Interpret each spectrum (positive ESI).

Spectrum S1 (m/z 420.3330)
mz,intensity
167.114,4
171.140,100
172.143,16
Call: [M+NH4]+ of C22H42O6; a weak lead is Triethylene glycol bis(2-ethylhexanoate), CCCCC(CC)C(=O)OCCOCCOCCOC(=O)C(CC)CCCC or something close to it. It comes off at 493 s.
Chance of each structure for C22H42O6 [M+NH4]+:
- Triethylene glycol bis(2-ethylhexanoate), CCCCC(CC)C(=O)OCCOCCOCCOC(=O)C(CC)CCCC (23%)
- not listed (77%)
Fragment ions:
- 171.140 C10H19O2+

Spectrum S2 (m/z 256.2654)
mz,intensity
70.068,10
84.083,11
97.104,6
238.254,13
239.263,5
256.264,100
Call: Likely formula C16H33NO ([M+H]+, ion C16H34NO+). It comes off at 526 s.
Chance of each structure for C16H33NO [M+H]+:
- 1-dodecyl-1-oxidopyrrolidin-1-ium, CCCCCCCCCCCC[N+]1([O-])CCCC1 (11%)
- not listed (89%)
Fragment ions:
- 84.083 C5H10N+
- 238.254 C16H32N+ (H2O lost)
- 256.264 C16H34NO+ precursor

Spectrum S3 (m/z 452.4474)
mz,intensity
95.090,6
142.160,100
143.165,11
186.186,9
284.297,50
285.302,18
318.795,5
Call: Tentative composition C29H58NO2+. It comes off at 617 s.
Fragment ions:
- 142.160 C9H20N+
- 186.186 C11H24NO+
- 284.297 C18H38NO+

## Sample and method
Organism or sample type: Mus musculus
MS platform: impact
Method: C18 RP-UHPLC, Bruker Maxis Impact, positive mode LC-MS/MS
Accession: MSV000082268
